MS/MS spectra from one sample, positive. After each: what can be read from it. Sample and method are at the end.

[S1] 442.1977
[110.0714, 39]|[116.0706, 32]|[129.1022, 55]|[136.0757, 346] <C8H10NO+>|[155.0815, 36]|[169.1336, 35]|
[182.0813, 49] <C9H12NO3+>|[229.1550, 33]|[233.1286, 579] <C13H17N2O2+>|[234.1323, 50]|[261.1235, 178] <C14H17N2O3+>|[279.1341, 1000] <C14H19N2O4+>|
[280.1378, 88]|[345.1444, 46] <C18H21N2O5+ (C5H7NO lost)>|[442.1977, 60] <C23H28N3O6+ (precursor)>
What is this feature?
Tentatively Pro-Tyr-Tyr, O=C(O)C(Cc1ccc(O)cc1)NC(=O)C(Cc1ccc(O)cc1)NC(=O)C1CCCN1 or a related isomer (C23H27N3O6, [M+H]+). (p = 0.52). Eluted at 2.0 min.
Chance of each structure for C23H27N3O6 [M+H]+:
- 38% Pro-Tyr-Tyr, O=C(O)C(Cc1ccc(O)cc1)NC(=O)C(Cc1ccc(O)cc1)NC(=O)C1CCCN1
- 62% other

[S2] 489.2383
[104.0529, 304] <C4H10NS+>|[110.0713, 114] <C5H8N3+>|[120.0809, 187]|[127.0866, 731] <C6H11N2O+>|[129.1023, 224]|[148.0605, 166] <C5H10NO4+>|
[155.0816, 388] <C7H11N2O2+>|[171.0766, 163] <C7H11N2O3+>|[181.0972, 210] <C9H13N2O2+>|[183.1493, 482] <C10H19N2O+>|[187.1078, 119] <C8H15N2O3+>|[201.1057, 336] <C9H17N2OS+>|
[201.1232, 85] <C9H17N2O3+>|[211.1442, 595] <C11H19N2O2+>|[217.1337, 310] <C13H17N2O+>|[229.1007, 267]|[229.1549, 125] <C11H21N2O3+>|[245.1134, 299] <C10H17N2O5+>|
[245.1285, 191] <C14H17N2O2+>|[261.1447, 333] <C11H21N2O5+>|[294.1814, 102] <C15H24N3O3+>|[336.1553, 194] <C16H22N3O5+>|[342.1658, 135] <C15H24N3O6+>|[342.1847, 1000] <C16H28N3O3S+>|
[343.1881, 120]|[358.1975, 712] <C16H28N3O6+>|[359.2012, 99]|[489.2369, 521] <C21H37N4O7S+ (precursor)>
Which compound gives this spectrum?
Best ion formula, uncertain: C21H37N4O7S+. (p = 0.70). Eluted at 2.1 min.

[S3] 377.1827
[110.0713, 132] <C5H8N3+>|[116.0707, 178] <C5H10NO2+>|[120.0808, 468]|[129.1022, 207]|[136.0757, 146] <C8H10NO+>|[143.1179, 88] <C7H15N2O+>|
[166.0862, 103] <C9H12NO2+>|[169.1336, 128] <C9H17N2O+>|[184.1081, 239] <C8H14N3O2+>|[188.0707, 88] <C11H10NO2+>|[195.0765, 186] <C9H11N2O3+>|[197.1286, 86] <C10H17N2O2+>|
[198.0758, 84] <C9H12NO4+>|[201.1023, 143] <C12H13N2O+>|[201.1232, 150] <C9H17N2O3+>|[212.1028, 185] <C9H14N3O3+>|[215.1391, 290] <C10H19N2O3+>|[230.1027, 104] <C10H16NO5+>|
[263.1391, 696] <C14H19N2O3+>|[265.1179, 92] <C13H17N2O4+>|[279.1341, 94] <C14H19N2O4+ (C4H6N2O lost)>|[300.1345, 160] <C16H18N3O3+ (C2H7NO2 lost)>|[301.1184, 928] <C16H17N2O4+ (C2H8N2O lost)>|[342.1450, 240] <C18H20N3O4+ (H2O + NH3 lost)>|
[343.1291, 1000]|[344.1323, 149]|[359.1716, 201] <C18H23N4O4+ (H2O lost)>|[360.1555, 183] <C18H22N3O5+ (NH3 lost)>
Best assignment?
Composition C18H25N4O5+; not identified further. (p = 1.00). Eluted at 2.1 min.

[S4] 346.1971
[112.0757, 140] <C6H10NO+>|[120.0808, 321]|[129.1022, 100]|[132.0808, 388] <C9H10N+>|[132.1019, 233] <C6H14NO2+>|[141.1022, 50] <C7H13N2O+>|
[143.1180, 144] <C7H15N2O+>|[169.0972, 490] <C8H13N2O2+>|[169.1336, 39]|[183.1129, 49] <C9H15N2O2+>|[187.1078, 1000] <C8H15N2O3+>|[187.1442, 38]|
[188.1113, 42]|[201.1239, 230] <C9H17N2O3+>|[201.1386, 652] <C13H17N2+>|[202.1421, 53]|[212.0920, 49] <C10H14NO4+>|[215.1029, 561] <C9H15N2O4+>|
[215.1390, 38]|[229.1185, 113] <C10H17N2O4+>|[229.1337, 259] <C14H17N2O+>|[247.1290, 443] <C10H19N2O5+ (C5H9NO lost)>|[249.1235, 422] <C13H17N2O3+ (C2H11NO3 lost)>|[250.1272, 38]|
[257.1286, 217] <C15H17N2O2+ (H11NO4 lost)>|[305.1497, 179]
What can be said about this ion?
Tentatively Ile-Asp-Val, CCC(C)C(N)C(=O)NC(CC(=O)O)C(=O)NC(C(=O)O)C(C)C or a related isomer (C15H27N3O6, [M+H]+). (p = 0.51). Eluted at 2.1 min.

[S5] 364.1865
[106.0499, 33]|[110.0714, 31]|[110.0965, 58] <C7H12N+>|[120.0808, 210]|[127.0866, 46] <C6H11N2O+>|[129.1023, 54]|
[152.0568, 69]|[153.1023, 65] <C8H13N2O+>|[155.0816, 44] <C7H11N2O2+>|[166.0864, 138] <C9H12NO2+>|[171.1129, 519] <C8H15N2O2+>|[181.0973, 36]|
[199.1077, 325] <C9H15N2O3+>|[217.1186, 74] <C9H17N2O4+>|[217.1337, 37]|[263.1391, 1000] <C14H19N2O3+>|[264.1428, 81]|[303.1704, 68] <C17H23N2O3+ (CH3NO2 lost)>|
[364.1868, 136] <C18H26N3O5+ (precursor)>
Best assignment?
Likely Thr-Pro-Phe, CC(O)C(N)C(=O)N1CCCC1C(=O)NC(Cc1ccccc1)C(=O)O or a close isomer (C18H25N3O5, [M+H]+). (p = 0.75). Eluted at 2.1 min.
Chance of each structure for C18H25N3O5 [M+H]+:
- 75% Thr-Pro-Phe, CC(O)C(N)C(=O)N1CCCC1C(=O)NC(Cc1ccccc1)C(=O)O
- 25% other

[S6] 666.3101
[129.1021, 476]|[136.0757, 1000] <C8H10NO+>|[169.0974, 204] <C8H13N2O2+>|[183.0764, 193] <C8H11N2O3+>|[201.0870, 227] <C8H13N2O4+>|[207.1129, 393] <C11H15N2O2+>|
[214.1186, 644] <C9H16N3O3+>|[229.1184, 323] <C10H17N2O4+>|[235.1077, 245] <C12H15N2O3+>|[253.1185, 396] <C12H17N2O4+>|[255.1339, 392] <C12H19N2O4+>|[257.1608, 359] <C11H21N4O3+>|
[263.1393, 407] <C14H19N2O3+>|[278.1135, 206] <C13H16N3O4+>|[285.1560, 203] <C12H21N4O4+>|[297.1196, 538] <C12H17N4O5+>|[300.1557, 227] <C13H22N3O5+>|[315.1299, 261]|
[325.1509, 203] <C14H21N4O5+>|[343.1618, 246] <C14H23N4O6+>|[349.1876, 194] <C17H25N4O4+>|[368.1929, 368]|[369.1765, 250]|[386.2039, 396] <C16H28N5O6+>|
[414.1989, 261] <C17H28N5O7+>|[460.1832, 229]|[461.2049, 258]|[532.2396, 234] <C25H34N5O8+>
Annotation?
Best ion formula, uncertain: C29H44N7O11+. Another ion of the same compound would help confirm this. (p = 0.51). Eluted at 2.1 min.

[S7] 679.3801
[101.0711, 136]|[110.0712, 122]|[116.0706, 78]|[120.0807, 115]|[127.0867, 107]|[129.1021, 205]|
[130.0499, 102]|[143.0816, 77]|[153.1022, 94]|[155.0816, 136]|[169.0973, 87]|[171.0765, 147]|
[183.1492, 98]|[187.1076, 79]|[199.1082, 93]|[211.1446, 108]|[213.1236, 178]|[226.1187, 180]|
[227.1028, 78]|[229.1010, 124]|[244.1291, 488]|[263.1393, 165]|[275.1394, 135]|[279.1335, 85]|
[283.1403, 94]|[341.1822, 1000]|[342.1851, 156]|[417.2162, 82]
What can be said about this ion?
Fragments with one fitting formula: 171.0765 C7H11N2O3+, 169.0973 C8H13N2O2+, 155.0816 C7H11N2O2+, 153.1022 C8H13N2O+, 143.0816 C6H11N2O2+, 130.0499 C5H8NO3+, 127.0867 C6H11N2O+, 116.0706 C5H10NO2+, 110.0712 C5H8N3+, 101.0711 C4H9N2O+. Formula: undetermined. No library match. Eluted at 2.1 min.

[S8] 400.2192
[110.0713, 13]|[112.0870, 44] <C5H10N3+>|[116.0707, 13]|[120.0809, 15]|[126.0914, 14]|[129.1023, 32]|
[140.0819, 14]|[154.0864, 29] <C8H12NO2+>|[169.0973, 20] <C8H13N2O2+>|[171.1130, 13]|[175.1189, 17] <C6H15N4O2+>|[183.1493, 32] <C10H19N2O+>|
[192.1018, 15]|[211.1444, 32] <C11H19N2O2+>|[226.1187, 50] <C10H16N3O3+>|[241.1297, 410] <C10H17N4O3+>|[242.1338, 25]|[252.0981, 28] <C11H14N3O4+>|
[269.1245, 159] <C11H17N4O4+>|[285.1216, 16]|[286.1760, 29] <C13H24N3O4+>|[287.1352, 389] <C11H19N4O5+>|[288.1392, 32]|[291.0428, 56]|
[302.1712, 14]|[319.0381, 24]|[382.2091, 13]|[400.2193, 1000] <C17H30N5O6+ (precursor)>
Identity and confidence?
Best ion formula, uncertain: C17H30N5O6+. Another ion of the same compound would help confirm this. (p = 0.80). Eluted at 2.2 min.

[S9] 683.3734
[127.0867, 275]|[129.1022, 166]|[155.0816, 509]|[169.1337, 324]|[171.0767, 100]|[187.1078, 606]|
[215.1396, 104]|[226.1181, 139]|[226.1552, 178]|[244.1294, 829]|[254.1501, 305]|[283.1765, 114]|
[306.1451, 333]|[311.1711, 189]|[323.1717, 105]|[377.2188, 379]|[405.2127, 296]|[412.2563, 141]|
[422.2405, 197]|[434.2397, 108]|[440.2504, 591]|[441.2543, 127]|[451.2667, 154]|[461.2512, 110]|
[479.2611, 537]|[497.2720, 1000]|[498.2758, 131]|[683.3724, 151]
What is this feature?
Fragments with one fitting formula: 171.0767 C7H11N2O3+, 169.1337 C9H17N2O+, 155.0816 C7H11N2O2+, 127.0867 C6H11N2O+. Formula: undetermined. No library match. Eluted at 2.2 min.

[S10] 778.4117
[127.0865, 107] <C6H11N2O+>|[129.1020, 43]|[143.0815, 38]|[155.0815, 163] <C7H11N2O2+>|[169.0972, 34]|[171.0763, 76] <C7H11N2O3+>|
[183.1491, 69] <C10H19N2O+>|[187.1078, 227] <C8H15N2O3+>|[211.1077, 33]|[211.1443, 43] <C11H19N2O2+>|[244.1289, 78] <C10H18N3O4+>|[250.1183, 36]|
[250.1548, 47] <C13H20N3O2+>|[268.1294, 96] <C12H18N3O4+>|[293.1132, 39]|[325.1505, 108]|[357.1768, 300]|[394.2451, 122]|
[422.2034, 33]|[422.2392, 64]|[454.2298, 1000]|[455.2331, 136]|[493.2399, 60]|[511.2511, 365] <C22H35N6O8+>|
[512.2551, 79]|[564.3132, 47]|[592.3093, 124] <C27H42N7O8+>|[778.4115, 294] <C35H56N9O11+ (precursor)>
What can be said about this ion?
Best ion formula, uncertain: C35H56N9O11+. (p = 0.71). Eluted at 2.2 min.
Chance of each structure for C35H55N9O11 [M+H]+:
- 11% CC(C)CC(NC(=O)C1CCCN1C(=O)CN)C(=O)NCC(=O)N1CCCC1C(=O)N1CC(O)CC1C(=O)NCC(=O)N1CCCC1C(=O)NC(C)C(=O)O (in silico)
- 89% other

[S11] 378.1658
[110.0714, 83] <C5H8N3+>|[116.0707, 117] <C5H10NO2+>|[120.0808, 508]|[125.0710, 85] <C6H9N2O+>|[129.1023, 113]|[136.0757, 55] <C8H10NO+>|
[137.0597, 99] <C8H9O2+>|[138.0630, 46]|[150.0586, 55]|[166.0864, 225] <C9H12NO2+>|[167.0816, 136] <C8H11N2O2+>|[168.0806, 46] <C12H10N+>|
[185.0922, 1000] <C8H13N2O3+>|[186.0548, 45] <C11H8NO2+>|[196.0606, 130] <C9H10NO4+>|[201.1023, 93] <C12H13N2O+>|[213.0871, 319] <C9H13N2O4+>|[215.1391, 78] <C10H19N2O3+>|
[235.1078, 51] <C12H15N2O3+>|[263.1392, 549] <C14H19N2O3+>|[264.1434, 44]|[297.0541, 53]|[301.1185, 244] <C16H17N2O4+ (C2H7NO2 lost)>|[342.1813, 135]|
[343.1292, 221] <C18H19N2O5+ (H2O + NH3 lost)>|[360.1566, 53] <C18H22N3O5+ (H2O lost)>|[360.1916, 105]|[378.1660, 68] <C18H24N3O6+ (precursor)>
Which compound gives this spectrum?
Tentatively Asp-Pro-Phe, NC(CC(=O)O)C(=O)N1CCCC1C(=O)NC(Cc1ccccc1)C(=O)O or a related isomer (C18H23N3O6, [M+H]+). Class: Polypeptides. (p = 0.51). Eluted at 2.2 min.
Chance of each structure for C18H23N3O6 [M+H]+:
- 51% Asp-Pro-Phe, NC(CC(=O)O)C(=O)N1CCCC1C(=O)NC(Cc1ccccc1)C(=O)O
- 49% other

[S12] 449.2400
[110.0714, 88] <C5H8N3+>|[112.0758, 61] <C6H10NO+>|[116.0707, 59] <C5H10NO2+>|[120.0808, 103]|[127.0867, 698] <C6H11N2O+>|[129.1023, 147]|
[136.0759, 72] <C8H10NO+>|[143.1180, 52] <C7H15N2O+>|[155.0816, 1000] <C7H11N2O2+>|[156.0850, 50]|[166.0866, 45] <C9H12NO2+>|[169.0972, 36]|
[169.1336, 37]|[182.0812, 46] <C9H12NO3+>|[183.1493, 92] <C10H19N2O+>|[185.0923, 48] <C8H13N2O3+>|[197.1287, 53] <C10H17N2O2+>|[201.1232, 38]|
[211.1443, 88] <C11H19N2O2+>|[213.0871, 39]|[225.1598, 43] <C12H21N2O2+>|[240.1709, 192] <C12H22N3O2+>|[268.1657, 153] <C13H22N3O3+>|[279.1342, 469] <C14H19N2O4+>|
[280.1378, 49]|[284.1242, 42] <C12H18N3O5+>|[336.1560, 44] <C16H22N3O5+>|[449.2428, 39] <C22H33N4O6+ (precursor)>
Best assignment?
Likely formula C22H32N4O6 ([M+H]+, ion C22H33N4O6+). (p = 0.79). Eluted at 2.2 min.
Chance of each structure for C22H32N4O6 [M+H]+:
- 4% COC(=O)C(Cc1ccc(OC)cc1)NC(=O)C1CN(C(=O)NC(C)C)CCN1C(C)=O
- 4% CCC(C)C(NC(=O)C1CCCN1C(=O)CN)C(=O)NC(Cc1ccc(O)cc1)C(=O)O (in silico)
- 3% CC(C)CC(NC(=O)C1CCCN1C(=O)CN)C(=O)NC(Cc1ccc(O)cc1)C(=O)O (in silico)
- 89% other

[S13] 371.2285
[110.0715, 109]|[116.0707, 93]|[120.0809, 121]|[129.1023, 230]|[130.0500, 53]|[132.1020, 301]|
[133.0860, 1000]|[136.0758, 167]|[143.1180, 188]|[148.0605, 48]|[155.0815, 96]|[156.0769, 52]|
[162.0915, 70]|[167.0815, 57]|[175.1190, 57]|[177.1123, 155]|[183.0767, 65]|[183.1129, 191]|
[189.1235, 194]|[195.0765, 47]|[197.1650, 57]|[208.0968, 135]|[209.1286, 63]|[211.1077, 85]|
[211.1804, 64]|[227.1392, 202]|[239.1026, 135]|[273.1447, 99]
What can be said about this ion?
Fragments with one fitting formula: 167.0815 C8H11N2O2+, 156.0769 C6H10N3O2+, 155.0815 C7H11N2O2+, 143.1180 C7H15N2O+, 136.0758 C8H10NO+, 133.0860 C6H13O3+, 132.1020 C6H14NO2+, 130.0500 C5H8NO3+, 116.0707 C5H10NO2+, 110.0715 C5H8N3+. Often a marker: 136.0758 (tyrosine immonium), 133.0860 (polyethylene glycol unit); isomers are possible. Ranked ion formulas (unconfirmed): C17H31N4O5+ (score 0.32, explains 100%). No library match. Eluted at 2.2 min.

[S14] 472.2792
[110.0714, 152] <C5H8N3+>|[126.0915, 180] <C7H12NO+>|[127.0867, 488] <C6H11N2O+>|[129.1023, 399]|[143.1180, 247] <C7H15N2O+>|[154.0864, 273] <C8H12NO2+>|
[155.0816, 504] <C7H11N2O2+>|[155.1180, 272] <C8H15N2O+>|[171.0766, 159] <C7H11N2O3+>|[173.1286, 406] <C8H17N2O2+>|[183.1493, 717] <C10H19N2O+>|[184.1081, 154] <C8H14N3O2+>|
[201.1236, 278] <C9H17N2O3+>|[211.1443, 887] <C11H19N2O2+>|[212.1480, 165]|[224.1032, 941] <C10H14N3O3+>|[231.1706, 145] <C11H23N2O3+>|[242.1137, 784] <C10H16N3O4+>|
[261.1446, 199] <C11H21N2O5+>|[284.1609, 172] <C13H22N3O4+>|[309.1924, 1000] <C15H25N4O3+>|[313.1510, 164] <C13H21N4O5+>|[327.2030, 556] <C15H27N4O4+>|[337.1874, 444] <C16H25N4O4+>|
[358.1976, 447] <C16H28N3O6+>|[359.1945, 207]|[409.2087, 206] <C19H29N4O6+ (C2H9NO lost)>|[472.2822, 165] <C21H38N5O7+ (precursor)>
What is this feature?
Best ion formula, uncertain: C21H38N5O7+. (p = 0.68). Eluted at 2.2 min.

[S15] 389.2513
[110.0713, 141] <C5H8N3+>|[116.0706, 122] <C5H10NO2+>|[120.0809, 142]|[129.1023, 265]|[132.0656, 825] <C5H10NO3+>|[132.1020, 740] <C6H14NO2+>|
[133.0859, 189] <C6H13O3+>|[136.0759, 64] <C8H10NO+>|[143.1179, 66] <C7H15N2O+>|[159.0765, 154] <C6H11N2O3+>|[185.1284, 73] <C9H17N2O2+>|[195.0764, 90] <C9H11N2O3+>|
[199.1440, 74] <C10H19N2O2+>|[201.1234, 64] <C9H17N2O3+>|[213.0872, 102] <C9H13N2O4+>|[213.1230, 68] <C10H17N2O3+>|[227.1391, 78] <C11H19N2O3+>|[231.1341, 1000] <C10H19N2O4+>|
[232.1409, 82] <C8H18N5O3+>|[241.0822, 154]|[241.1297, 172] <C10H17N4O3+>|[243.1344, 94] <C11H19N2O4+>|[245.1497, 648] <C11H21N2O4+>|[258.1562, 112] <C10H20N5O3+>|
[259.1290, 100] <C11H19N2O5+>|[273.1445, 73] <C12H21N2O5+>|[276.1668, 868] <C10H22N5O4+>|[389.2509, 811] <C16H33N6O5+ (precursor)>
Which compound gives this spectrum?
Likely formula C16H32N6O5 ([M+H]+, ion C16H33N6O5+). (p = 0.87). Eluted at 2.3 min.

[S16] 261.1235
[114.0548, 34] <C5H8NO2+>|[120.0808, 735]|[121.0841, 36]|[125.0710, 56] <C6H9N2O+>|[129.1021, 28]|[131.0490, 25]|
[136.0755, 24]|[137.0598, 81] <C8H9O2+>|[169.0858, 26]|[170.0964, 24]|[187.1230, 43] <C12H15N2+ (C2H2O3 lost)>|[197.1283, 55]|
[215.1181, 80] <C13H15N2O+ (CH2O2 lost)>|[219.1132, 47] <C12H15N2O2+ (C2H2O lost)>|[233.1286, 95] <C13H17N2O2+ (CO lost)>|[243.1127, 22]|[243.1337, 27]|[261.1233, 1000] <C14H17N2O3+ (precursor)>
Which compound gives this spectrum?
Tentatively cyclo(Phe-4-Hyp), O=C1C(Cc2ccccc2)N=C(O)C2CC(O)CN12 or a related isomer (C14H16N2O3, [M+H]+). (p = 0.53). Eluted at 2.3 min.
Chance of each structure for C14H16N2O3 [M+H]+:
- 37% cyclo(Phe-4-Hyp), O=C1C(Cc2ccccc2)N=C(O)C2CC(O)CN12
- 16% cyclo(-L-Phe-D-6-Hyp), O=C1C(Cc2ccccc2)N=C(O)C2(O)CCCN12
- 47% other

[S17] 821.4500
[129.1023, 722]|[143.0815, 90] <C6H11N2O2+>|[171.0764, 208] <C7H11N2O3+>|[183.1491, 200] <C10H19N2O+>|[189.0865, 101] <C7H13N2O4+>|[195.0764, 89] <C9H11N2O3+>|
[201.1234, 95] <C9H17N2O3+>|[211.1443, 126] <C11H19N2O2+>|[213.1230, 130] <C10H17N2O3+>|[218.1498, 192] <C9H20N3O3+>|[226.1551, 1000] <C11H20N3O2+>|[229.1546, 199] <C11H21N2O3+>|
[269.1068, 105]|[280.1291, 168] <C13H18N3O4+>|[280.1657, 308] <C14H22N3O3+>|[297.1917, 140]|[306.1450, 86] <C15H20N3O4+>|[315.2029, 910] <C14H27N4O4+>|
[323.1714, 74]|[325.1871, 970]|[396.1628, 136]|[429.2454, 73]|[479.1986, 88]|[507.2549, 80]|
[555.1975, 95]|[639.3817, 245] <C29H51N8O8+>|[715.3763, 111]|[821.4518, 743] <C37H61N10O11+ (precursor)>
What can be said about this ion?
Likely formula C37H60N10O11 ([M+H]+, ion C37H61N10O11+). (p = 0.81). Eluted at 2.3 min.

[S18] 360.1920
[120.0808, 40]|[126.0549, 78] <C6H8NO2+>|[166.0863, 32]|[195.1128, 62] <C10H15N2O2+>|[201.1233, 30]|[213.1234, 50] <C10H17N2O3+>|
[215.1391, 32]|[217.1336, 125] <C13H17N2O+>|[245.1285, 38]|[263.1391, 1000] <C14H19N2O3+ (C5H7NO lost)>|[264.1425, 75]|[360.1918, 339] <C19H26N3O4+ (precursor)>
What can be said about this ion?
Tentatively Pro-Pro-Phe, O=C(O)C(Cc1ccccc1)NC(=O)C1CCCN1C(=O)C1CCCN1 or a related isomer (C19H25N3O4, [M+H]+). Class: Polypeptides. (p = 0.55). Eluted at 2.3 min.
Chance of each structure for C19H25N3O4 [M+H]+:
- 55% Pro-Pro-Phe, O=C(O)C(Cc1ccccc1)NC(=O)C1CCCN1C(=O)C1CCCN1
- 9% Pro-Phe-Pro, O=C(NC(Cc1ccccc1)C(=O)N1CCCC1C(=O)O)C1CCCN1
- 36% other

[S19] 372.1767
[127.0866, 37]|[129.0659, 73] <C5H9N2O2+>|[130.0499, 56] <C5H8NO3+>|[132.1020, 1000] <C6H14NO2+>|[133.1052, 39]|[155.0816, 40]|
[167.0816, 82] <C8H11N2O2+>|[170.0602, 41] <C11H8NO+>|[187.1077, 43] <C8H15N2O3+>|[195.0765, 308] <C9H11N2O3+>|[197.1285, 59] <C10H17N2O2+>|[213.0871, 211] <C9H13N2O4+>|
[241.0820, 224] <C10H13N2O5+>|[243.1341, 127] <C11H19N2O4+>
What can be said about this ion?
Likely formula C16H25N3O7 ([M+H]+, ion C16H26N3O7+). (p = 0.73). Eluted at 2.3 min.
Chance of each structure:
- 5% Glu-Glu-Ile, CCC(C)C(NC(=O)C(CCC(=O)O)NC(=O)C(N)CCC(=O)O)C(=O)O as [M+H-H2O]+
- 4% Glu-Glu-Leu, CC(C)CC(NC(=O)C(CCC(=O)O)NC(=O)C(N)CCC(=O)O)C(=O)O as [M+H-H2O]+
- 4% CCC(C)C(NC(=O)C(CCC(=O)O)NC(=O)C1CCC(=O)N1)C(=O)O as [M+H]+ (in silico)
- 87% other

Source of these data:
Organism: Pseudomonas sp. OV184
MS platform: Q Exactive
Study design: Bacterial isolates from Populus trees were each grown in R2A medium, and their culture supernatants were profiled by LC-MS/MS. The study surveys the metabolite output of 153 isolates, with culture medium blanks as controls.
Sample metadata: extract: methanol-water (1:1); method: C18 reverse phase, positive mode, Q Exactive; medium: R2A; strain: Pseudomonas sp. OV184; material: culture supernatant
Project: Populus trees 153 microbial isolates
Tags: Populus tree, Plant-microbiome
